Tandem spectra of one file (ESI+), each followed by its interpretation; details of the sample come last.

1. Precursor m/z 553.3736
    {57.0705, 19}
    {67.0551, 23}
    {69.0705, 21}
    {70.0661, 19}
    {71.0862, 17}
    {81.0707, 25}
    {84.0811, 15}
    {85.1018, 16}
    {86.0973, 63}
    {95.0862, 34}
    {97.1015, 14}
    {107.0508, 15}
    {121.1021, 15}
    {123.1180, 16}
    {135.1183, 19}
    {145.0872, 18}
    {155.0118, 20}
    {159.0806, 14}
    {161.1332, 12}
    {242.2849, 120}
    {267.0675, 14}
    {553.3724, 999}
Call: Small ions: 161.1332 C12H17+, 135.1183 C10H15+, 123.1180 C9H15+, 121.1021 C9H13+, 97.1015 C7H13+, 95.0862 C7H11+, 86.0973 C5H12N+, 85.1018 C6H13+, 84.0811 C5H10N+, 81.0707 C6H9+, 71.0862 C5H11+, 70.0661 C4H8N+, 69.0705 C5H9+, 67.0551 C5H7+, 57.0705 C4H9+. RT 5.2 min.

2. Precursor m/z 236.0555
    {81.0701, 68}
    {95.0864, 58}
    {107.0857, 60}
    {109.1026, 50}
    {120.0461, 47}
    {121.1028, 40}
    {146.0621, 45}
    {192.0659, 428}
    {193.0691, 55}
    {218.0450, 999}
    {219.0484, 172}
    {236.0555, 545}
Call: Likely formula C11H9NO5 ([M+H]+, ion C11H10NO5+). RT 3.4 min.
Assigned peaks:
192.0659 C10H10NO3+ (CO2 lost)
218.0450 C11H8NO4+ (H2O lost)
236.0555 precursor

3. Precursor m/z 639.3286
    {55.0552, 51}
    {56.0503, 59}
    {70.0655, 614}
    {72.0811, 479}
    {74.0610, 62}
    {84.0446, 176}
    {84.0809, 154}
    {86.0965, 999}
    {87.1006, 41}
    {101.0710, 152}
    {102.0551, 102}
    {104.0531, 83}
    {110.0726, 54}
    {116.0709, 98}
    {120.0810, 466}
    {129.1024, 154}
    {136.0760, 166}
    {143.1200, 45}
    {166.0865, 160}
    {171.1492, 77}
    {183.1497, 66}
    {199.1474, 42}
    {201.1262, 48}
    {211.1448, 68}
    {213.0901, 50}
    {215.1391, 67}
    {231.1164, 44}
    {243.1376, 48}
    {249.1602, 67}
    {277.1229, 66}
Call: Small ions: 120.0810 C8H10N+, 116.0709 C5H10NO2+, 102.0551 C4H8NO2+, 101.0710 C4H9N2O+, 86.0965 C5H12N+, 84.0809 C5H10N+, 84.0446 C4H6NO+, 74.0610 C3H8NO+, 72.0811 C4H10N+, 70.0655 C4H8N+, 56.0503 C3H6N+, 55.0552 C4H7+. RT 3.2 min.

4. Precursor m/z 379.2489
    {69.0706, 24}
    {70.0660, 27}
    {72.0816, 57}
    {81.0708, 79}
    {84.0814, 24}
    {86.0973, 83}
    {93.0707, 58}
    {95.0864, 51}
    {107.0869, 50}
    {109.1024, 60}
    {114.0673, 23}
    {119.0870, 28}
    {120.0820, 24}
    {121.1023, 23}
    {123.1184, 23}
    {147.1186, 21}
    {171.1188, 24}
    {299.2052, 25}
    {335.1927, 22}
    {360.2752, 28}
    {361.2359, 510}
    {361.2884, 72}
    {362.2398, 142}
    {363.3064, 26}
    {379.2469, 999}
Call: Tentative formulas, best first: C23H31N4O+ (score 0.88, explains 73%). The first would be C23H30N4O as [M+H]+. Assuming C23H31N4O+: fragments: 361.2359 C23H29N4+, 123.1184 C9H15+, 121.1023 C9H13+, 120.0820 C8H10N+, 119.0870 C9H11+, 114.0673 C4H8N3O+, 109.1024 C8H13+, 107.0869 C8H11+, 95.0864 C7H11+, 93.0707 C7H9+, 86.0973 C5H12N+, 84.0814 C5H10N+, 81.0708 C6H9+, 72.0816 C4H10N+, 70.0660 C4H8N+, 69.0706 C5H9+. RT 3.8 min.

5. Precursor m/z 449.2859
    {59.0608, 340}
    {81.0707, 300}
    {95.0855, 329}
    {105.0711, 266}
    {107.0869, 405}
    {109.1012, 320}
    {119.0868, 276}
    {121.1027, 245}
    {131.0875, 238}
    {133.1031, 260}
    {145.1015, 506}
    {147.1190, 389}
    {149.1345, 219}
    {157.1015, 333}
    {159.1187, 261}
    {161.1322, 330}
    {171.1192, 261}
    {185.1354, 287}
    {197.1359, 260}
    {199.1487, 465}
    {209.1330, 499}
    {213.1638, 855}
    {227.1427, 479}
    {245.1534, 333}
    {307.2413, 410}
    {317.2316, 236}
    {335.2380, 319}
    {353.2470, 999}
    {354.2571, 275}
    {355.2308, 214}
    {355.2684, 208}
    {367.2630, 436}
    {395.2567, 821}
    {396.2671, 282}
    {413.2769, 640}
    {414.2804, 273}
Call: Neutral losses: 3 H2O to 395.2567. Small ions: 157.1015 C12H13+, 145.1015 C11H13+, 121.1027 C9H13+, 109.1012 C8H13+, 107.0869 C8H11+, 95.0855 C7H11+, 81.0707 C6H9+, 59.0608 C2H7N2+. RT 4.8 min.

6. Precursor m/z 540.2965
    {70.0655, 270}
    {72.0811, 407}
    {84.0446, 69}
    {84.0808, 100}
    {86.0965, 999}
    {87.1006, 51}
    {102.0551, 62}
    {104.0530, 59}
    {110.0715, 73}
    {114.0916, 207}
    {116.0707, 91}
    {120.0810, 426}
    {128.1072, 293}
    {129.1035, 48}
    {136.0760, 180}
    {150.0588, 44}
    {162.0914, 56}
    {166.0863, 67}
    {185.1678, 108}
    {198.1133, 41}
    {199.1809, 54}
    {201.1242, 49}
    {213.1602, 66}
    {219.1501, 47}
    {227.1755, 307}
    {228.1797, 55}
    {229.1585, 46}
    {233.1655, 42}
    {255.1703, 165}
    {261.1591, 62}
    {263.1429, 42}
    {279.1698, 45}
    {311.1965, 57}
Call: Small ions: 120.0810 C8H10N+, 116.0707 C5H10NO2+, 102.0551 C4H8NO2+, 86.0965 C5H12N+, 84.0808 C5H10N+, 84.0446 C4H6NO+, 72.0811 C4H10N+, 70.0655 C4H8N+. RT 3.1 min.

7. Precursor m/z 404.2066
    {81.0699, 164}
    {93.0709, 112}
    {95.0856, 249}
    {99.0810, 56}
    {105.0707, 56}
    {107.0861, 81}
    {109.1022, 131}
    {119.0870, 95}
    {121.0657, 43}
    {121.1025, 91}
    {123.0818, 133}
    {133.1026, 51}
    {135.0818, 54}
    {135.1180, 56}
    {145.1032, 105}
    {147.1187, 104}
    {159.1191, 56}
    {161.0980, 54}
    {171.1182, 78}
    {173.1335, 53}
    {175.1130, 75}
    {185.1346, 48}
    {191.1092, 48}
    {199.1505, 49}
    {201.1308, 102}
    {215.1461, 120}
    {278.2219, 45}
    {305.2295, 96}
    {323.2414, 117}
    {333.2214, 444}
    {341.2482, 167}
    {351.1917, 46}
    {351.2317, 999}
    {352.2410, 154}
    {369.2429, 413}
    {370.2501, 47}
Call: Small ions: 173.1335 C13H17+, 135.1180 C10H15+, 123.0818 C8H11O+, 121.1025 C9H13+, 109.1022 C8H13+, 107.0861 C8H11+, 105.0707 C8H9+, 95.0856 C7H11+, 93.0709 C7H9+, 81.0699 C6H9+. RT 4.8 min.

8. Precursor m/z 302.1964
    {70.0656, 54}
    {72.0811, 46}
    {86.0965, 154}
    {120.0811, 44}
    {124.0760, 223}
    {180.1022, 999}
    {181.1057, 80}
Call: Best ion formula, uncertain: C15H28NO5+. This spectrum alone may not be enough to confirm it. Much of the strong signal is not assigned to this ion. RT 3.1 min.

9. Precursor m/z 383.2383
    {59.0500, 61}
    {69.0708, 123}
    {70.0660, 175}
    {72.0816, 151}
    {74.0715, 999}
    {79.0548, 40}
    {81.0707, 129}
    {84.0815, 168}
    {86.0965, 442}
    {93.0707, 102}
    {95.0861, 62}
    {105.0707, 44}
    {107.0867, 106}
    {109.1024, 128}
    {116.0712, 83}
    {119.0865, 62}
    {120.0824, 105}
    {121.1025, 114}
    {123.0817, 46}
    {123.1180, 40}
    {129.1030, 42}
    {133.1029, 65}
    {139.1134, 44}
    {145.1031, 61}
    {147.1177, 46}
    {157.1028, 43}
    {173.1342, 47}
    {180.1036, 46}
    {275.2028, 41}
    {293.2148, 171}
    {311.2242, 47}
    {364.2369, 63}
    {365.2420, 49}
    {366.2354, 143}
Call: Small ions: 121.1025 C9H13+, 119.0865 C9H11+, 116.0712 C5H10NO2+, 109.1024 C8H13+, 107.0867 C8H11+, 95.0861 C7H11+, 93.0707 C7H9+, 86.0965 C5H12N+, 84.0815 C5H10N+, 81.0707 C6H9+, 74.0715 C2H8N3+, 72.0816 C4H10N+, 70.0660 C4H8N+, 69.0708 C5H9+, 59.0500 C3H7O+. RT 3.5 min.

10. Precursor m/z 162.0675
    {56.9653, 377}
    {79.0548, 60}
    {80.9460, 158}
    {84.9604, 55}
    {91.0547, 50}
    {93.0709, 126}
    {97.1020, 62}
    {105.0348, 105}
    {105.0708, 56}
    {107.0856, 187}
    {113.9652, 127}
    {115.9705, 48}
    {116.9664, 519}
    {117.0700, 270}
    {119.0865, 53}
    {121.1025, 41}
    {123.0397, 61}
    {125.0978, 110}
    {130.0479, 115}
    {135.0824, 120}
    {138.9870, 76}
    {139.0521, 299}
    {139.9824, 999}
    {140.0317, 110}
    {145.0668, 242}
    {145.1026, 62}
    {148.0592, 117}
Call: Small ions: 117.0700 C9H9+, 105.0708 C8H9+, 97.1020 C7H13+, 93.0709 C7H9+, 79.0548 C6H7+. RT 3.7 min.

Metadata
Species: Mus musculus
Instrument: Q-Exactive
Study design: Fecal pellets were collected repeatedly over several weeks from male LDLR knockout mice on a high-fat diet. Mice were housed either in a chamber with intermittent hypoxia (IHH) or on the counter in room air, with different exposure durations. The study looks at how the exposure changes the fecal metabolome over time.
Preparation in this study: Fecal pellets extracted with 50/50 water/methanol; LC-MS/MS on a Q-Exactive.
Sample: time: collection 1; material: feces; extract: 50/50 water/methanol; setting: In chamber; cage: 1; dose: 8 weeks; medium: high-fat diet; genotype: LDLR knockout; treatment: intermittent hypoxia (IHH); latitude and longitude as deposited: 32.84 N, 117.26 W
Study: Mouse Fecal Metabolites
